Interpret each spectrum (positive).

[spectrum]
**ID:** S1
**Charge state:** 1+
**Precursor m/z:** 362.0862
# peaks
60.045 5 [C2H6NO+]
70.066 15 [C4H8N+]
72.081 4 [C4H10N+]
81.034 4 [C5H5O+]
84.081 6 [C5H10N+]
97.029 11 [C5H5O2+]
112.087 3
116.071 5 [C5H10NO2+]
136.062 100
137.066 5
152.057 17
158.092 6 [C6H12N3O2+]
175.119 4
362.085 6 [precursor]
-> C11H17N5O7P+; most likely C11H16N5O7P as [M+H]+. No structure assigned. Elutes at 0.4 min.
Possible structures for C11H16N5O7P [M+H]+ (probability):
- COP(=O)(O)OCC1OC(n2cnc3c(N)ncnc32)C(O)C1O: 0.30
- 2'-O-methyladenosine 5'-monophosphate, COC1C(O)C(COP(=O)(O)O)OC1n1cnc2c(N)ncnc21: 0.06
- other: 0.64

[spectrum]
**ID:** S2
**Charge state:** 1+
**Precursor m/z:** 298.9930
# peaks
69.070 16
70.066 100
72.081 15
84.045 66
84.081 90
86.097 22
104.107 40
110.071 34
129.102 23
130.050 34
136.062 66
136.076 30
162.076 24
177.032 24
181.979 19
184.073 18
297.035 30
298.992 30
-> By mass alone: 86.097 C5H12N+, 84.081 C5H10N+, 84.045 C4H6NO+, 72.081 C4H10N+, 70.066 C4H8N+, 69.070 C5H9+. Commonly read as 84.081 (lysine or pipecolate immonium), 84.045 (glutamate or glutamine fragment), 70.066 (proline immonium), though other structures fit. Elutes at 0.4 min.

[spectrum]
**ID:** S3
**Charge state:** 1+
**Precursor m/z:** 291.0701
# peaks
58.066 15 [C3H8N+]
70.066 22 [C4H8N+]
72.081 9 [C4H10N+]
84.045 10 [C4H6NO+]
84.081 16 [C5H10N+]
88.040 4 [C3H6NO2+]
116.071 6 [C5H10NO2+]
129.102 4
159.028 100 [C5H4N4NaO+]
159.092 5 [C10H11N2+]
160.032 5
161.092 7
289.136 3
291.070 17 [precursor]
-> [M+Na]+ of C10H12N4O5; best candidate, uncertain: Inosine, O=c1nc[nH]c2c1ncn2C1OC(CO)C(O)C1O. Likely class: Purine nucleosides. Elutes at 0.4 min.
Possible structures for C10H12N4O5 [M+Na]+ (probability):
- Inosine, O=c1nc[nH]c2c1ncn2C1OC(CO)C(O)C1O: 0.64
- 2-(hydroxymethyl)-5-(7H-purin-6-yloxy)oxolane-3,4-diol, OCC1OC(Oc2ncnc3nc[nH]c23)C(O)C1O: 0.04
- other: 0.32

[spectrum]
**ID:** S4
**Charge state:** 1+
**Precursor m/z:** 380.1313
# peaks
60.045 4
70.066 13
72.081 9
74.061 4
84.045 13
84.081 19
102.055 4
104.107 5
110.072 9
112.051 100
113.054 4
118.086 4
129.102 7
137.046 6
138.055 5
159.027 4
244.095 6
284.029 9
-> By mass alone: 112.051 C4H6N3O+, 110.072 C5H8N3+, 84.081 C5H10N+, 84.045 C4H6NO+, 72.081 C4H10N+, 70.066 C4H8N+. Commonly read as 84.081 (lysine or pipecolate immonium), though other structures fit. Candidate ion formulas, none certain: C14H18N7O6+ (score 0.22, explains 97%). Elutes at 0.3 min.

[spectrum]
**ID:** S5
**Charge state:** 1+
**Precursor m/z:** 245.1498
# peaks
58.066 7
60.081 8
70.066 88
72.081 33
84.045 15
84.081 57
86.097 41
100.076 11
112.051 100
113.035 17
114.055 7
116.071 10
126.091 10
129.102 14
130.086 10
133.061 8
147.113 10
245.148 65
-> By mass alone: 147.113 C6H15N2O2+, 116.071 C5H10NO2+, 114.055 C5H8NO2+, 113.035 C4H5N2O2+, 100.076 C5H10NO+, 86.097 C5H12N+, 84.081 C5H10N+, 84.045 C4H6NO+, 72.081 C4H10N+, 70.066 C4H8N+, 60.081 C3H10N+, 58.066 C3H8N+. Commonly read as 86.097 (leucine or isoleucine immonium), 84.081 (lysine or pipecolate immonium), 70.066 (proline immonium), though other structures fit. Elutes at 0.4 min.

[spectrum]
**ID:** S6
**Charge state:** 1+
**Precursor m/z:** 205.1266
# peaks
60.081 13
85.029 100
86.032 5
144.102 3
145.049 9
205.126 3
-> Ion formula C9H18NO4+; adduct and structure open. Likely class: Carboxylic acids and derivatives. What was isolated is the M+1 isotope of that ion. Elutes at 0.4 min.

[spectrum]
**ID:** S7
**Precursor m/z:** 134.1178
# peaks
58.066 3
59.074 4
60.081 5 [C3H10N+ (C3H6O2 lost)]
61.011 7
74.024 8
87.027 10
88.040 4
90.055 61 [C3H8NO2+ (C3H8 lost)]
91.059 9
102.092 100 [C5H12NO+ (CH4O lost)]
103.095 6
132.077 30
134.117 47 [precursor]
-> C6H16NO2+; most likely C6H16NO2 as [M]+. No structure assigned. This scan alone may not settle the call. Elutes at 0.3 min.
Possible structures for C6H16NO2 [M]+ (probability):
- COC(O)C[N+](C)(C)C (in silico): 0.16
- other: 0.84

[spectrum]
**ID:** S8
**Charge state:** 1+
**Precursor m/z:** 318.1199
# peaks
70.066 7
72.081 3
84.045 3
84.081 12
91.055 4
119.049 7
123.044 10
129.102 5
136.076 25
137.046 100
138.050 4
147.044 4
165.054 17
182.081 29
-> By mass alone: 84.081 C5H10N+, 70.066 C4H8N+. Candidate ion formulas, none certain: C14H24NO3S2+ (score 0.21, explains 88%). Elutes at 0.3 min.

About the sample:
MS platform: Q Exactive Plus
Method: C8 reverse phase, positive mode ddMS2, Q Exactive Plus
Run type: pooled QC
Dataset: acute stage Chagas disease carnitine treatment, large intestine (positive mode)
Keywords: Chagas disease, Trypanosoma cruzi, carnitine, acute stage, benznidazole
